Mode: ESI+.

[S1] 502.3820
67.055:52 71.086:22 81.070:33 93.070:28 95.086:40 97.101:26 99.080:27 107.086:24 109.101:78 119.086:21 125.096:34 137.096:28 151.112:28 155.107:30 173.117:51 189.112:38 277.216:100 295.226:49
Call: Small ions: 119.086 C9H11+, 109.101 C8H13+, 107.086 C8H11+, 97.101 C7H13+, 95.086 C7H11+, 93.070 C7H9+, 81.070 C6H9+, 71.086 C5H11+, 67.055 C5H7+. Retention 5.0 min.

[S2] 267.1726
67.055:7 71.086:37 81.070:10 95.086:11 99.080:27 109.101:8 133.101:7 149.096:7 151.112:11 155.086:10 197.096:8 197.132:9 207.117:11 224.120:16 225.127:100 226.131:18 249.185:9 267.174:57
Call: Best ion formula, uncertain: C19H23O+. Retention 5.0 min.
Fragment ions: 67.055 C5H7+ | 71.086 C5H11+ (C14H12O lost) | 81.070 C6H9+ (C13H14O lost) | 95.086 C7H11+ (C12H12O lost) | 99.080 C6H11O+ (C13H12 lost) | 109.101 C8H13+ (C11H10O lost) | 133.101 C10H13+ (C9H10O lost) | 149.096 C10H13O+ (C9H10 lost) | 151.112 C10H15O+ (C9H8 lost) | 155.086 C12H11+ (C7H12O lost) | 197.096 C14H13O+ (C5H10 lost) | 197.132 C15H17+ (C4H6O lost) | 207.117 C16H15+ (C3H8O lost) | 224.120 C16H16O+• | 225.127 C16H17O+ (C3H6 lost) | 267.174 C19H23O+ precursor

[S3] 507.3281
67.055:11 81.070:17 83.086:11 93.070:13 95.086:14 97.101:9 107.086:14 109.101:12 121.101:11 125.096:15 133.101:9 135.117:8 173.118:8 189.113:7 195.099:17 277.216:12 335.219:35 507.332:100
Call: Candidate ion formulas, none certain: C27H48NaO7+ (100% of fragment height). Small ions: 173.118 C9H17O3+, 135.117 C10H15+, 133.101 C10H13+, 121.101 C9H13+, 109.101 C8H13+, 107.086 C8H11+, 97.101 C7H13+, 95.086 C7H11+, 93.070 C7H9+, 83.086 C6H11+, 81.070 C6H9+, 67.055 C5H7+. Retention 5.0 min.

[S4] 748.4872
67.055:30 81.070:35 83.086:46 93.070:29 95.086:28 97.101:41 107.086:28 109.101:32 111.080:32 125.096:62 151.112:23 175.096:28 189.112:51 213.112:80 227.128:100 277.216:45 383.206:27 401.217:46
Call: Likely formula C38H66O13 ([M+NH4]+, ion C38H70NO13+). Retention 5.0 min.
Fragment ions: 67.055 C5H7+ | 81.070 C6H9+ | 83.086 C6H11+ | 93.070 C7H9+ | 95.086 C7H11+ | 97.101 C7H13+ | 107.086 C8H11+ | 109.101 C8H13+ | 111.080 C7H11O+ | 125.096 C8H13O+ | 151.112 C10H15O+ | 175.096 C8H15O4+ | 189.112 C9H17O4+ | 213.112 C11H17O4+ | 227.128 C12H19O4+ | 277.216 C18H29O2+ | 383.206 C20H31O7+ | 401.217 C20H33O8+

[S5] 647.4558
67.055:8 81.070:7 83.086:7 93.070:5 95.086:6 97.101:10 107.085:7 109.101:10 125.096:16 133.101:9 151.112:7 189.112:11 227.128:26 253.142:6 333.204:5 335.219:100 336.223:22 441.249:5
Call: Small ions: 133.101 C10H13+, 109.101 C8H13+, 107.085 C8H11+, 97.101 C7H13+, 95.086 C7H11+, 83.086 C6H11+, 81.070 C6H9+, 67.055 C5H7+. Retention 5.0 min.

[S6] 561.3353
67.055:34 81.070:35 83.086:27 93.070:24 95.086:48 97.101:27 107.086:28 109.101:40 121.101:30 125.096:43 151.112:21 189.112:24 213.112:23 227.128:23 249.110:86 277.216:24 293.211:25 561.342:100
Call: Small ions: 121.101 C9H13+, 109.101 C8H13+, 107.086 C8H11+, 97.101 C7H13+, 95.086 C7H11+, 93.070 C7H9+, 83.086 C6H11+, 81.070 C6H9+, 67.055 C5H7+. Retention 5.0 min.

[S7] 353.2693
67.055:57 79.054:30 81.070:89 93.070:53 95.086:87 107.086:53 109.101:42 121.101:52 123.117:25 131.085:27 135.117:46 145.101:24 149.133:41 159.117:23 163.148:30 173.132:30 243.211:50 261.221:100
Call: A weak lead: MG 18:3, C21H36O4, [M+H]+. Retention 5.0 min.
Fragment ions: 67.055 C5H7+ | 79.054 C6H7+ | 81.070 C6H9+ | 93.070 C7H9+ | 95.086 C7H11+ | 107.086 C8H11+ | 109.101 C8H13+ | 121.101 C9H13+ | 123.117 C9H15+ | 131.085 C10H11+ | 135.117 C10H15+ | 145.101 C11H13+ | 149.133 C11H17+ | 159.117 C12H15+ (C9H22O4 lost) | 163.148 C12H19+ (C9H18O4 lost) | 173.132 C13H17+ (C8H20O4 lost) | 243.211 C18H27+ (C3H10O4 lost) | 261.221 C18H29O+ (C3H8O3 lost)

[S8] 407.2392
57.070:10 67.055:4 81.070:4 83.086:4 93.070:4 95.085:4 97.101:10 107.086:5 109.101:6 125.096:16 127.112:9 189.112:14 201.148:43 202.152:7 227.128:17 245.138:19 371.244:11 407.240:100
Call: Likely formula C21H36O6 ([M+Na]+, ion C21H36NaO6+). A better scan would help confirm this. Retention 5.0 min.
Fragment ions: 57.070 C4H9+ | 67.055 C5H7+ | 81.070 C6H9+ | 83.086 C6H11+ | 93.070 C7H9+ | 95.085 C7H11+ | 97.101 C7H13+ | 107.086 C8H11+ | 109.101 C8H13+ | 125.096 C8H13O+ | 127.112 C8H15O+ | 189.112 C9H17O4+ | 201.148 C11H21O3+ | 227.128 C12H19O4+ (C9H17NaO2 lost) | 245.138 C12H21O5+ (C9H15NaO lost) | 371.244 C20H35O6+ (CHNa lost) | 407.240 C21H36NaO6+ precursor

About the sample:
Organism: Mus musculus
Mass spectrometer: Q Exactive
Preparation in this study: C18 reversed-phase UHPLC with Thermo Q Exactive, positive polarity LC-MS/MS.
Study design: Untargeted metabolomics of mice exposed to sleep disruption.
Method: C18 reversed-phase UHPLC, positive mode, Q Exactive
Treatment: sleep disruption (group not specified)
Strain: C57BL/6N
Dataset: ONR MouseStudy
